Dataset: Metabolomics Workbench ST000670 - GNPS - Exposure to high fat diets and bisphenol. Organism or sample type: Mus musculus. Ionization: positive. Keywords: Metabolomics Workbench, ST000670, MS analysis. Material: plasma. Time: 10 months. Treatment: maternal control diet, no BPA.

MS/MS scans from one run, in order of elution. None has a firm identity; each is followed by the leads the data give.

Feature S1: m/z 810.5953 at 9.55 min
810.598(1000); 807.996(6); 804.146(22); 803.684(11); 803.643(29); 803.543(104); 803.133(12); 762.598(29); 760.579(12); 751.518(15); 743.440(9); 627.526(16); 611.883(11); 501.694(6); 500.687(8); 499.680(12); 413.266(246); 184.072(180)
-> Ion C46H85NO8P+, likely [M+H]+ of C46H84NO8P; structure open. Class: Glycerophospholipids. A better scan would help confirm this. Estimated probability 0.78.

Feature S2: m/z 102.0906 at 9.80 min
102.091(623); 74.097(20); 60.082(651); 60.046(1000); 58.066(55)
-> Ion formula probably C5H12NO+.

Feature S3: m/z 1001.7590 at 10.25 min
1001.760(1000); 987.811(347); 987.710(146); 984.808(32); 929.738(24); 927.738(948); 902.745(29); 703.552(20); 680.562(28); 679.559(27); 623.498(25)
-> Ion formula probably C65H102NaO6+. This ion alone may not settle the call.

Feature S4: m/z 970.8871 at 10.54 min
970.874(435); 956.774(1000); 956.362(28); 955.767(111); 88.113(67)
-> Ion formula probably C62H116NO6+. A better scan would help confirm this. Much of the strong signal is not assigned to this ion.

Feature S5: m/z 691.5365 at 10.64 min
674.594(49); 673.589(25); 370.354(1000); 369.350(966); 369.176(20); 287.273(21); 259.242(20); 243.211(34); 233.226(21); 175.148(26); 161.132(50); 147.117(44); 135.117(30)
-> Low-mass fragments fit 161.132 C12H17+. Ranked ion formulas (unconfirmed): C37H76N2O7P+, score 0.08.

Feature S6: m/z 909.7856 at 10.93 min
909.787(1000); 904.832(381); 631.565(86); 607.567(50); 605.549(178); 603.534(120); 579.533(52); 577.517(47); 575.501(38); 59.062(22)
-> Composition C57H106NaO6+; not identified further. Class: Glycerolipids. This ion alone may not settle the call. Estimated probability 0.98.

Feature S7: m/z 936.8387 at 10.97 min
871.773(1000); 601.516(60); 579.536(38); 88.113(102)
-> Ion formula probably C61H110NO5+. Estimated probability 0.51.

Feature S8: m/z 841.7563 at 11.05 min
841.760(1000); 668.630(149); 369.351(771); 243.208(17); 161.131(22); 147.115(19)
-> Ion formula probably C53H102NaO5+.

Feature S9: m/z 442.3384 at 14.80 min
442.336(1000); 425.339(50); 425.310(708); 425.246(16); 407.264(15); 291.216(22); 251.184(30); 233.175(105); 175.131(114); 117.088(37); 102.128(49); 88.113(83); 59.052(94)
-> Mass differences fit NH3 to 425.310. Fragments: 425.310 C21H45O8+, 251.184 C12H27O5+, 233.175 C12H25O4+. Likely PPG (7), CC(O)COC(C)COC(C)COC(C)COC(C)COC(C)COC(C)CO or a close isomer (C21H44O8, [M+NH4]+). Estimated probability 0.76.
Structure candidates for C21H44O8 [M+NH4]+, most likely first: PPG (7), CC(O)COC(C)COC(C)COC(C)COC(C)COC(C)COC(C)CO (20%); CC(O)COCC(C)OCC(C)OCC(C)OCC(C)OCC(C)OCC(C)O (7%); OCCCOCCCOCCCOCCCOCCCOCCCOCCCO (6%); something else (67%)

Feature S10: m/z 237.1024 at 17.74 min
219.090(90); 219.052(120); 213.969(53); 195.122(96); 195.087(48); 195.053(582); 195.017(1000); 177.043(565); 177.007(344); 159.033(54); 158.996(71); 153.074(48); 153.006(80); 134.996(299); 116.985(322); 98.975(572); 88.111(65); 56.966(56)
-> Reads as metal adduct ion. Estimated probability 0.78.
